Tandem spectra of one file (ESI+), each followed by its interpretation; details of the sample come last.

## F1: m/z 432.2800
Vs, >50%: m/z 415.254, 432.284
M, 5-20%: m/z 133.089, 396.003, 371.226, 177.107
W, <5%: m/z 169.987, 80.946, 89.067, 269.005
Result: Ion formula probably C18H42NO10+. This spectrum alone may not be enough to confirm it. Observed at 0.3 min.
Structure candidates for C18H38O10 [M+NH4]+, most likely first: Nonaethylene glycol, OCCOCCOCCOCCOCCOCCOCCOCCOCCO 0.54; not listed 0.46
Peak assignments: 415.254 C18H39O10+; 432.284 C18H42NO10+ precursor

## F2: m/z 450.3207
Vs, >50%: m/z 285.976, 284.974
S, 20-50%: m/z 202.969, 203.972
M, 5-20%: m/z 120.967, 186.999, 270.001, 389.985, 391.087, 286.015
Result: Ion formula probably C26H44NO5+. This spectrum alone may not be enough to confirm it. Much of the strong signal is not assigned to this ion. Observed at 0.3 min.

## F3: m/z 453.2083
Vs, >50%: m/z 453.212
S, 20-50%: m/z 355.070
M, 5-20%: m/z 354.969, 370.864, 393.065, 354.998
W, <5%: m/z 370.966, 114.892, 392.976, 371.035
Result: Ion formula probably C24H31F2O6+. Observed at 0.4 min.

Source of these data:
Run type: pooled QC
Method: QTOF positive mode
Dataset: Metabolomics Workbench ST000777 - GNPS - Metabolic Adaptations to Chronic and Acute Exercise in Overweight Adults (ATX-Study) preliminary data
